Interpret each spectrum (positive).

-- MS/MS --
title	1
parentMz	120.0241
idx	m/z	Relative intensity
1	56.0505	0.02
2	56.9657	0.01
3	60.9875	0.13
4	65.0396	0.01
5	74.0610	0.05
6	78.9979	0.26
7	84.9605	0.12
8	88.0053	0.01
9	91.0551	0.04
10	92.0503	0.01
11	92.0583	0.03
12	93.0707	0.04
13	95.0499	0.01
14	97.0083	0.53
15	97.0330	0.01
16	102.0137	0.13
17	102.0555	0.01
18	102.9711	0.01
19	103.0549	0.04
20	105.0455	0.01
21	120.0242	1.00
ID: Precursor loses H2O to 102.0137. Observed at 619 s.

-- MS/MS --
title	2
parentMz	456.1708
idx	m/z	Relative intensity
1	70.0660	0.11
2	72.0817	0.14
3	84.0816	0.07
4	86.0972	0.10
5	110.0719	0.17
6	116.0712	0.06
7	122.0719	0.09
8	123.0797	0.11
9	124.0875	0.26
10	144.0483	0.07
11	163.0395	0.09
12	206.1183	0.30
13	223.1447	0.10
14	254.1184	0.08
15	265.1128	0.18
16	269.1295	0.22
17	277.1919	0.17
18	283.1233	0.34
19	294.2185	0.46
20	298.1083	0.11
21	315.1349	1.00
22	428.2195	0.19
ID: Small ions: 124.0875 C6H10N3+, 122.0719 C6H8N3+, 116.0712 C5H10NO2+, 110.0719 C5H8N3+, 86.0972 C5H12N+, 84.0816 C5H10N+, 72.0817 C4H10N+, 70.0660 C4H8N+. Observed at 609 s.

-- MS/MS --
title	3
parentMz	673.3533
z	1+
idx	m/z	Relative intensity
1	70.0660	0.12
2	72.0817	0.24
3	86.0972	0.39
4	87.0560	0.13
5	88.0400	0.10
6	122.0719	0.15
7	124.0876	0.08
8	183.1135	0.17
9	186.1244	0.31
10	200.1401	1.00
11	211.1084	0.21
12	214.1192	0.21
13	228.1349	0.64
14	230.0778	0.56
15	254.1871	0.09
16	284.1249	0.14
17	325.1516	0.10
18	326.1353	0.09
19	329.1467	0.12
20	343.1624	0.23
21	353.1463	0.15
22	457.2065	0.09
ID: Small ions: 124.0876 C6H10N3+, 122.0719 C6H8N3+, 88.0400 C3H6NO2+, 87.0560 C3H7N2O+, 86.0972 C5H12N+, 72.0817 C4H10N+, 70.0660 C4H8N+. Observed at 611 s.

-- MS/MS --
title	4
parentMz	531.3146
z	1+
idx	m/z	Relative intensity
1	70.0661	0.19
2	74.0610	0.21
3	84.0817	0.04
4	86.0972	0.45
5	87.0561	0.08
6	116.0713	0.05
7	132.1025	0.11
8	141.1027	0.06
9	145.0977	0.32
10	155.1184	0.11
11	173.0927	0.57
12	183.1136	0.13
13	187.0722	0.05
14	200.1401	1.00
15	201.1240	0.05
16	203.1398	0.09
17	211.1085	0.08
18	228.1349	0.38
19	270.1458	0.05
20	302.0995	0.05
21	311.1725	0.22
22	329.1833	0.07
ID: Small ions: 173.0927 C7H13N2O3+, 145.0977 C6H13N2O2+, 132.1025 C6H14NO2+, 116.0713 C5H10NO2+, 87.0561 C3H7N2O+, 86.0972 C5H12N+, 74.0610 C3H8NO+, 70.0661 C4H8N+. Candidate ion formulas, none certain: C23H43N6O8+, score 0.13. Observed at 609 s.

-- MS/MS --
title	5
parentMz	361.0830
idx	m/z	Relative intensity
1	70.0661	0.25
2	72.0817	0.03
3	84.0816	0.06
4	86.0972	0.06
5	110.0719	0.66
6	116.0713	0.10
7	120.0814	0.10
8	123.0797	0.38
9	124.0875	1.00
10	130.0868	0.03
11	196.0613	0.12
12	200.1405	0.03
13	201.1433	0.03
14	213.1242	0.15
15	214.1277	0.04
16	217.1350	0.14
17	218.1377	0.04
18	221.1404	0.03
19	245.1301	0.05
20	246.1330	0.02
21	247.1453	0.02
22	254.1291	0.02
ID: Small ions: 124.0875 C6H10N3+, 120.0814 C8H10N+, 116.0713 C5H10NO2+, 110.0719 C5H8N3+, 86.0972 C5H12N+, 84.0816 C5H10N+, 70.0661 C4H8N+. Candidate ion formulas, none certain: C12H17N4O7S+, score 0.13. Observed at 614 s.

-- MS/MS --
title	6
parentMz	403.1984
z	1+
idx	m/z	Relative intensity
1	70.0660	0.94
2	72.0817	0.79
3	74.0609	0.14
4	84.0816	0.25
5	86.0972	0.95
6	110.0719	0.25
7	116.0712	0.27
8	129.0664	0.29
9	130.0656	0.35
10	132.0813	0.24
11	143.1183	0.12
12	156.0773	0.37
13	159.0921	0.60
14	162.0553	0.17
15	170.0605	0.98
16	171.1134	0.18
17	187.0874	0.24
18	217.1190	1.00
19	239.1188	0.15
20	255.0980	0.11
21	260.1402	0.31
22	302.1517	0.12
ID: [M+H]+ of C20H26N4O5; a weak lead is CC(O)C(NC(=O)C(N)Cc1c[nH]c2ccccc12)C(=O)N1CCCC1C(=O)O or something close to it. Likely class: Carboxylic acids and derivatives. Observed at 609 s.
Ranked candidates for C20H26N4O5 [M+H]+: CC(O)C(NC(=O)C(N)Cc1c[nH]c2ccccc12)C(=O)N1CCCC1C(=O)O, p=24%; CC(O)C(NC(=O)C1CCCN1C(=O)C(N)Cc1c[nH]c2ccccc12)C(=O)O, p=4%; CC(O)C(NC(=O)C(Cc1c[nH]c2ccccc12)NC(=O)C1CCCN1)C(=O)O, p=4%; not listed, p=68%
Annotated peaks: 302.1517 C16H20N3O3+ loss of C4H7NO2; 260.1402 C14H18N3O2+ loss of C6H9NO3; 255.0980 C11H15N2O5+ loss of C9H12N2; 239.1188 C15H15N2O+ loss of C5H12N2O4; 217.1190 C9H17N2O4+ loss of C11H10N2O; 187.0874 C11H11N2O+; 171.1134 C8H15N2O2+; 170.0605 C11H8NO+; 162.0553 C9H8NO2+; 159.0921 C10H11N2+; 156.0773 C6H10N3O2+; 143.1183 C7H15N2O+; 132.0813 C9H10N+; 130.0656 C9H8N+; 129.0664 C5H9N2O2+; 116.0712 C5H10NO2+; 110.0719 C5H8N3+; 86.0972 C5H12N+; 84.0816 C5H10N+; 74.0609 C3H8NO+; 72.0817 C4H10N+; 70.0660 C4H8N+

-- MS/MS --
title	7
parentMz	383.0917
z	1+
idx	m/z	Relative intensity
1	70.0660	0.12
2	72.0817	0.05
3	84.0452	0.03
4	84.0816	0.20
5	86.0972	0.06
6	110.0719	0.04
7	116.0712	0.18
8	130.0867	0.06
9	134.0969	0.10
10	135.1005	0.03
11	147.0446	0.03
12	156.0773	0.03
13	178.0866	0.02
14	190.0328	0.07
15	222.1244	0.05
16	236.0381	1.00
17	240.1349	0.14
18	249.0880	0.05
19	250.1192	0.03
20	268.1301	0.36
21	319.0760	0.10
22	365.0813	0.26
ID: Precursor loses H2O to 365.0813, CH2O2 + H2O to 319.0760. Small ions: 134.0969 C9H12N+, 116.0712 C5H10NO2+, 86.0972 C5H12N+, 84.0816 C5H10N+, 70.0660 C4H8N+. Observed at 615 s.

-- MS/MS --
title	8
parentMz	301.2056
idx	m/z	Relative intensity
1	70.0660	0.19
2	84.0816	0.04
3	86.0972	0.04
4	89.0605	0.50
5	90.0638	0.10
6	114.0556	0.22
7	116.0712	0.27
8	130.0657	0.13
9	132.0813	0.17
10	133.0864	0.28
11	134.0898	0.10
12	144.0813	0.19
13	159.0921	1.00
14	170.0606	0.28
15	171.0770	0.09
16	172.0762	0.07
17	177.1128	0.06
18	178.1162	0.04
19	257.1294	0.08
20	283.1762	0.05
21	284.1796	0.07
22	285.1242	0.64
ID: Small ions: 89.0605 C4H9O2+, 70.0660 C4H8N+. Observed at 610 s.

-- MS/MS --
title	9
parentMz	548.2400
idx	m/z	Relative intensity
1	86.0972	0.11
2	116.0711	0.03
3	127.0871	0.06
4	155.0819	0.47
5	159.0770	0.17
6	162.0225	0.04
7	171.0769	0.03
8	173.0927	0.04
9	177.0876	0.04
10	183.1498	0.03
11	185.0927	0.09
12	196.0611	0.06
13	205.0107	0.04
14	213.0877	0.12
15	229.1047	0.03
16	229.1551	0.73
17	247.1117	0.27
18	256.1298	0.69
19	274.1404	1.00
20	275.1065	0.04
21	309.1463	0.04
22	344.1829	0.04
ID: Best ion formula, uncertain: C22H38N5O9S+. Observed at 614 s.
Annotated peaks: 274.1404 C11H20N3O5+; 256.1298 C11H18N3O4+; 229.1551 C11H21N2O3+; 213.0877 C9H13N2O4+; 196.0611 C9H10NO4+; 185.0927 C8H13N2O3+; 177.0876 C6H13N2O4+; 162.0225 C5H8NO3S+; 159.0770 C6H11N2O3+; 155.0819 C7H11N2O2+; 127.0871 C6H11N2O+; 86.0972 C5H12N+

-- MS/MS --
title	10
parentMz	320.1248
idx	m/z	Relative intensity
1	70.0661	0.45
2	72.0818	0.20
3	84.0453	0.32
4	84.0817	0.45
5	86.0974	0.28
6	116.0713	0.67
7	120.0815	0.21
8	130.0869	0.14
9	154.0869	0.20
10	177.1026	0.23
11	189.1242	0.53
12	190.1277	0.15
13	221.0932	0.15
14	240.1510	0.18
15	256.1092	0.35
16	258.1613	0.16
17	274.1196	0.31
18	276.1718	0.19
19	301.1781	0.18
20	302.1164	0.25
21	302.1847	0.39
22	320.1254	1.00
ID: Likely formula C15H17N3O5 ([M+H]+, ion C15H18N3O5+). Likely class: Carboxylic acids and derivatives. Observed at 612 s.
Annotated peaks: 320.1254 C15H18N3O5+ precursor; 302.1164 C15H16N3O4+ loss of H2O; 274.1196 C14H16N3O3+ loss of CH2O2; 256.1092 C14H14N3O2+ loss of CH2O2 + H2O; 221.0932 C11H13N2O3+ loss of C4H5NO2; 177.1026 C10H13N2O+ loss of C5H5NO4; 154.0869 C8H12NO2+ loss of C7H6N2O3; 130.0869 C6H12NO2+ loss of C9H6N2O3; 120.0815 C8H10N+; 116.0713 C5H10NO2+; 86.0974 C5H12N+; 84.0817 C5H10N+; 84.0453 C4H6NO+; 72.0818 C4H10N+; 70.0661 C4H8N+

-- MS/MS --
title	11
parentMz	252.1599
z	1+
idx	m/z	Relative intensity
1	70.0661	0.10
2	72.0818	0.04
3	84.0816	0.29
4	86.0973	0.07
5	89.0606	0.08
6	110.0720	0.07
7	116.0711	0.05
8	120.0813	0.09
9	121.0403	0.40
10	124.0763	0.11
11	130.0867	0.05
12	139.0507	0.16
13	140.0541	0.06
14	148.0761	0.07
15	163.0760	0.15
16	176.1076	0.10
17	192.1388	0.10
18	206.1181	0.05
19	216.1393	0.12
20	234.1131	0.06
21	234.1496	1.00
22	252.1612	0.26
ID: Likely formula C14H21NO3 ([M+H]+, ion C14H22NO3+). Observed at 618 s.
Annotated peaks: 252.1612 C14H22NO3+ precursor; 234.1496 C14H20NO2+ loss of H2O; 216.1393 C14H18NO+ loss of 2 H2O; 206.1181 C12H16NO2+ loss of C2H6O; 192.1388 C12H18NO+ loss of C2H4O2; 176.1076 C11H14NO+ loss of C3H8O2; 163.0760 C10H11O2+ loss of C4H11NO; 148.0761 C9H10NO+ loss of C5H12O2; 130.0867 C6H12NO2+ loss of C8H10O; 124.0763 C7H10NO+ loss of C7H12O2; 120.0813 C8H10N+ loss of C6H12O3; 116.0711 C5H10NO2+ loss of C9H12O; 86.0973 C5H12N+ loss of C9H10O3; 84.0816 C5H10N+ loss of C9H12O3; 72.0818 C4H10N+ loss of C10H12O3; 70.0661 C4H8N+ loss of C10H14O3

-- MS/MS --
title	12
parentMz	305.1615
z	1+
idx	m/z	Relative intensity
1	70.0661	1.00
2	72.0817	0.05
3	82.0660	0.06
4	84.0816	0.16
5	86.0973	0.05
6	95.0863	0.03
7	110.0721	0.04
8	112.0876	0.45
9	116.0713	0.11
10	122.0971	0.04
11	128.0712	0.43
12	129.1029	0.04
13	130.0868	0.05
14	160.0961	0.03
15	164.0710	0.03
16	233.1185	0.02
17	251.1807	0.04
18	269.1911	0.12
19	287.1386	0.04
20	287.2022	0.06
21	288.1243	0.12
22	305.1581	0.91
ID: Candidate ion formulas, none certain: C15H21N4O3+, score 0.85. If right, neutral C15H20N4O3, [M+H]+. Under C15H21N4O3+: fragments: 130.0868 C6H12NO2+, 128.0712 C6H10NO2+, 122.0971 C8H12N+, 116.0713 C5H10NO2+, 112.0876 C5H10N3+, 86.0973 C5H12N+, 84.0816 C5H10N+, 82.0660 C5H8N+, 72.0817 C4H10N+, 70.0661 C4H8N+. Observed at 620 s.

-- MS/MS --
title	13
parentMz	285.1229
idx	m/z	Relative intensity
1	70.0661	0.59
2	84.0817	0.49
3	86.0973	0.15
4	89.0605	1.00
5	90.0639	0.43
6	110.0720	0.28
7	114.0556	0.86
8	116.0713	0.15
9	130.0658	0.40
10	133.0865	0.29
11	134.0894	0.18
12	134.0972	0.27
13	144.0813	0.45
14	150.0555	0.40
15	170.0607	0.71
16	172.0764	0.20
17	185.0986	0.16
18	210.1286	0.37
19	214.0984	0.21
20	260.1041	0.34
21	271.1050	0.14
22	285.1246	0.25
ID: Small ions: 144.0813 C10H10N+, 134.0972 C9H12N+, 130.0658 C9H8N+, 116.0713 C5H10NO2+, 114.0556 C5H8NO2+, 110.0720 C5H8N3+, 89.0605 C4H9O2+, 86.0973 C5H12N+, 84.0817 C5H10N+, 70.0661 C4H8N+. Observed at 612 s.

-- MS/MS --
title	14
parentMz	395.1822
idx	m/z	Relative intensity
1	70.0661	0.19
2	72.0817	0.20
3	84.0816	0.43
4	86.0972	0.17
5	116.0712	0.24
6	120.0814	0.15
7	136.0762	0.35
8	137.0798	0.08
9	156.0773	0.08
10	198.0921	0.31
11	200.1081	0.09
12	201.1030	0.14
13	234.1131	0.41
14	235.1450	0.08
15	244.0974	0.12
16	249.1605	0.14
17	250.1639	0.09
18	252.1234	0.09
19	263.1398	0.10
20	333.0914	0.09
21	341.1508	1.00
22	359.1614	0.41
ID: Likely formula C19H26N2O7 ([M+H]+, ion C19H27N2O7+). Likely class: Carboxylic acids and derivatives. Observed at 614 s.
Annotated peaks: 359.1614 C19H23N2O5+ loss of 2 H2O; 341.1508 C19H21N2O4+ loss of 3 H2O; 263.1398 C14H19N2O3+ loss of C5H8O4; 252.1234 C13H18NO4+ loss of C6H9NO3; 249.1605 C14H21N2O2+ loss of C5H6O5; 244.0974 C14H14NO3+ loss of C5H13NO4; 235.1450 C13H19N2O2+ loss of C6H8O5; 234.1131 C13H16NO3+ loss of C6H11NO4; 201.1030 C12H13N2O+ loss of C7H14O6; 200.1081 C13H14NO+ loss of C6H13NO6; 198.0921 C13H12NO+ loss of C6H15NO6; 136.0762 C8H10NO+; 120.0814 C8H10N+; 116.0712 C5H10NO2+; 86.0972 C5H12N+; 84.0816 C5H10N+; 72.0817 C4H10N+; 70.0661 C4H8N+

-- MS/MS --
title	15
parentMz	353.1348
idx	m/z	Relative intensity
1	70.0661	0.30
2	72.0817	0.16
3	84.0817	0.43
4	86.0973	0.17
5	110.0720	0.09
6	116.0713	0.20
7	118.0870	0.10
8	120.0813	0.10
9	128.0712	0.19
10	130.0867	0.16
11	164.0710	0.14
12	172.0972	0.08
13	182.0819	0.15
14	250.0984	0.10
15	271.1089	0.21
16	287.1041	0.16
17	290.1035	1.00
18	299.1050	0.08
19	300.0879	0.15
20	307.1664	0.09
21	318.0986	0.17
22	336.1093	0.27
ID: Best ion formula, uncertain: C16H21N2O7+. A better scan would help confirm this. Observed at 608 s.
Annotated peaks: 336.1093 C16H18NO7+ loss of NH3; 318.0986 C16H16NO6+ loss of H2O + NH3; 300.0879 C16H14NO5+ loss of 2 H2O + NH3; 299.1050 C16H15N2O4+ loss of 3 H2O; 290.1035 C15H16NO5+ loss of CH5NO2; 287.1041 C15H15N2O4+ loss of CH6O3; 271.1089 C15H15N2O3+ loss of CH6O4; 182.0819 C9H12NO3+ loss of C7H9NO4; 172.0972 C8H14NO3+ loss of C8H7NO4; 164.0710 C9H10NO2+ loss of C7H11NO5; 130.0867 C6H12NO2+; 128.0712 C6H10NO2+; 120.0813 C8H10N+; 118.0870 C5H12NO2+; 116.0713 C5H10NO2+; 86.0973 C5H12N+; 84.0817 C5H10N+; 72.0817 C4H10N+; 70.0661 C4H8N+

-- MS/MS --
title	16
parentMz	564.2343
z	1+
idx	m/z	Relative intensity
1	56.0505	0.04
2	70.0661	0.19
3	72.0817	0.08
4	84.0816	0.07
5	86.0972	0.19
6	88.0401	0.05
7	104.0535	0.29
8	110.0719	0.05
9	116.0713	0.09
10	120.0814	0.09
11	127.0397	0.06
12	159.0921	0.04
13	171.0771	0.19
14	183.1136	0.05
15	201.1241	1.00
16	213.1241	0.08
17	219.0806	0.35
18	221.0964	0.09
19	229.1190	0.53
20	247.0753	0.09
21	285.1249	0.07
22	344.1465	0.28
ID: Small ions: 171.0771 C7H11N2O3+, 127.0397 C6H7O3+, 120.0814 C8H10N+, 116.0713 C5H10NO2+, 110.0719 C5H8N3+, 88.0401 C3H6NO2+, 86.0972 C5H12N+, 84.0816 C5H10N+, 72.0817 C4H10N+, 70.0661 C4H8N+. Observed at 617 s.

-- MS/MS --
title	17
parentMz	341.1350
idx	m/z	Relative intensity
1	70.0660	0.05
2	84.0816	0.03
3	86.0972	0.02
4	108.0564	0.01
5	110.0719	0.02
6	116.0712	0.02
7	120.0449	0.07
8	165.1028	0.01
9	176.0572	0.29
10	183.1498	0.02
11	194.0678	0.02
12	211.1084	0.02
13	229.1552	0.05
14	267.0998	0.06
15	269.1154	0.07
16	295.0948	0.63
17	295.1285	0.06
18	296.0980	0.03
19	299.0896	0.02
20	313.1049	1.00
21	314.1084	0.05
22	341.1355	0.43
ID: Precursor loses C2H4 to 313.1049, C2H6O to 295.0948. Candidate ion formulas, none certain: C15H21N2O7+, score 0.89. If right, neutral C15H20N2O7, [M+H]+. Under C15H21N2O7+: fragment formulas: 313.1049 C13H17N2O7+, 295.0948 C13H15N2O6+, 269.1154 C12H17N2O5+, 267.0998 C12H15N2O5+, 176.0572 C6H10NO5+, 120.0449 C7H6NO+, 70.0660 C4H8N+. Observed at 619 s.

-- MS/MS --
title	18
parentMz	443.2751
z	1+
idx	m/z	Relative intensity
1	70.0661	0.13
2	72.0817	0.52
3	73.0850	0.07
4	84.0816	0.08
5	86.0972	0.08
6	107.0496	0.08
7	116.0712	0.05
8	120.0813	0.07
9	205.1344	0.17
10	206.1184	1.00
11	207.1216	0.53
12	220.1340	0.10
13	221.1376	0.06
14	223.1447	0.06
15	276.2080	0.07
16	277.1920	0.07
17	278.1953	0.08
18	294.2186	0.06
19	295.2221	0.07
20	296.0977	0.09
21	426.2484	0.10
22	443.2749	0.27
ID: Small ions: 120.0813 C8H10N+, 116.0712 C5H10NO2+, 107.0496 C7H7O+, 86.0972 C5H12N+, 84.0816 C5H10N+, 72.0817 C4H10N+, 70.0661 C4H8N+. Candidate ion formulas, none certain: C26H39N2O2S+, score 0.22. Observed at 612 s.

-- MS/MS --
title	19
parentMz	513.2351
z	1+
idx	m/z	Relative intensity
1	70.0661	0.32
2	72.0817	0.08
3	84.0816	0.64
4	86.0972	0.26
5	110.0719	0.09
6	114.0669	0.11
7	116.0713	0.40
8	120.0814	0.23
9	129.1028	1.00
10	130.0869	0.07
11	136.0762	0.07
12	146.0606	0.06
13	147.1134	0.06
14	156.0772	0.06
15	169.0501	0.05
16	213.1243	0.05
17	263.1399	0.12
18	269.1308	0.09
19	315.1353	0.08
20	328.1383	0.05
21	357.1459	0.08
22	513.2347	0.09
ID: Best ion formula, uncertain: C26H33N4O7+. Observed at 608 s.
Annotated peaks: 513.2347 C26H33N4O7+ precursor; 357.1459 C19H21N2O5+ loss of C7H12N2O2; 315.1353 C17H19N2O4+ loss of C9H14N2O3; 269.1308 C16H17N2O2+; 263.1399 C14H19N2O3+; 213.1243 C10H17N2O3+; 169.0501 C8H9O4+; 156.0772 C6H10N3O2+; 147.1134 C6H15N2O2+; 146.0606 C9H8NO+; 136.0762 C8H10NO+; 130.0869 C6H12NO2+; 129.1028 C6H13N2O+; 120.0814 C8H10N+; 116.0713 C5H10NO2+; 114.0669 C4H8N3O+; 110.0719 C5H8N3+; 86.0972 C5H12N+; 84.0816 C5H10N+; 72.0817 C4H10N+; 70.0661 C4H8N+

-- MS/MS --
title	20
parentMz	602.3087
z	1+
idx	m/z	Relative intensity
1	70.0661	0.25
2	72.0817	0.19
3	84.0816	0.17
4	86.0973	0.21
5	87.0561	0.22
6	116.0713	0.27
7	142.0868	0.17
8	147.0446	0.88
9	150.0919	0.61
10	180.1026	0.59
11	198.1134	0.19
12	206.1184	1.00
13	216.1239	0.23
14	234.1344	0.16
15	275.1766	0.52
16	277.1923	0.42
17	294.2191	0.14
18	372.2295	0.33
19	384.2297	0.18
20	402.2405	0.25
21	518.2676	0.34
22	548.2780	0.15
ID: Precursor loses 3 H2O to 548.2780. Small ions: 116.0713 C5H10NO2+, 87.0561 C3H7N2O+, 86.0973 C5H12N+, 84.0816 C5H10N+, 72.0817 C4H10N+, 70.0661 C4H8N+. Candidate ion formulas, none certain: C31H44N3O9+, score 0.17. Observed at 616 s.

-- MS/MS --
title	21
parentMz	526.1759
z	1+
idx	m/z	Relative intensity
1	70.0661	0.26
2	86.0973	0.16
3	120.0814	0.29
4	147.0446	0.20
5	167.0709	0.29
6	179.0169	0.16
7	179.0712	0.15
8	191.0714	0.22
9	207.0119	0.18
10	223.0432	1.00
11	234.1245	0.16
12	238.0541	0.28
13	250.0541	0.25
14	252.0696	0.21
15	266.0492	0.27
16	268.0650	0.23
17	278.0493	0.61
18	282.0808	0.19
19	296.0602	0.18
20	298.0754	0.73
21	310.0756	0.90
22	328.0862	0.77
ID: Candidate ion formulas, none certain: C18H33NNaO15+, score 0.55. If right, neutral C18H33NO15, [M+Na]+. Under C18H33NNaO15+: fragments: 328.0862 C8H19NNaO11+, 310.0756 C8H17NNaO10+, 298.0754 C7H17NNaO10+, 296.0602 C7H15NNaO10+, 282.0808 C7H17NNaO9+, 278.0493 C7H13NNaO9+, 268.0650 C6H15NNaO9+, 266.0492 C6H13NNaO9+, 252.0696 C6H15NNaO8+, 250.0541 C6H13NNaO8+, 238.0541 C5H13NNaO8+, 223.0432 C5H12NaO8+, 207.0119 C4H8NaO8+, 191.0714 C11H11O3+, 179.0712 C10H11O3+, 179.0169 C3H8NaO7+, 167.0709 C9H11O3+, 147.0446 C9H7O2+, 120.0814 C8H10N+, 86.0973 C5H12N+, 70.0661 C4H8N+. Observed at 616 s.

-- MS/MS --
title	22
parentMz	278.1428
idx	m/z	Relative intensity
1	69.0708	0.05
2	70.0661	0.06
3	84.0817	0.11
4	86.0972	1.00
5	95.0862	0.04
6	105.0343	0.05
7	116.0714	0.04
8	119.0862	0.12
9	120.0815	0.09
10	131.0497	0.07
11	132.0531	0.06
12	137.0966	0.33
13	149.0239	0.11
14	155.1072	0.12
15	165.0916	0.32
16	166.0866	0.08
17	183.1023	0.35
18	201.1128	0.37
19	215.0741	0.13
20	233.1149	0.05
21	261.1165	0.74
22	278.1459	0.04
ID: Best ion formula, uncertain: C12H24NO4S+. Observed at 611 s.
Annotated peaks: 278.1459 C12H24NO4S+ precursor; 261.1165 C12H21O4S+ loss of NH3; 215.0741 C10H15O3S+ loss of C2H9NO; 201.1128 C10H17O4+ loss of C2H7NS; 183.1023 C10H15O3+ loss of C2H9NOS; 166.0866 C9H12NO2+ loss of C3H12O2S; 165.0916 C10H13O2+ loss of C2H11NO2S; 155.1072 C9H15O2+ loss of C3H9NO2S; 137.0966 C9H13O+ loss of C3H11NO3S; 131.0497 C9H7O+ loss of C3H17NO3S; 119.0862 C9H11+ loss of C3H13NO4S; 105.0343 C7H5O+ loss of C5H19NO3S; 69.0708 C5H9+

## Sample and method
Organism or sample type: Mus musculus
Mass spectrometer: Q-Exactive
Preparation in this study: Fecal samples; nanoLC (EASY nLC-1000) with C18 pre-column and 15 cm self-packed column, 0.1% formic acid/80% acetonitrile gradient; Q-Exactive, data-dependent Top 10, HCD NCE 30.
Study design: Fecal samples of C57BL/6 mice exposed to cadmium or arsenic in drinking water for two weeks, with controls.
Sample: time: 2 weeks exposure; medium: drinking water; material: feces; strain: C57BL/6; method: nanoLC Q-Exactive positive DDA
Project: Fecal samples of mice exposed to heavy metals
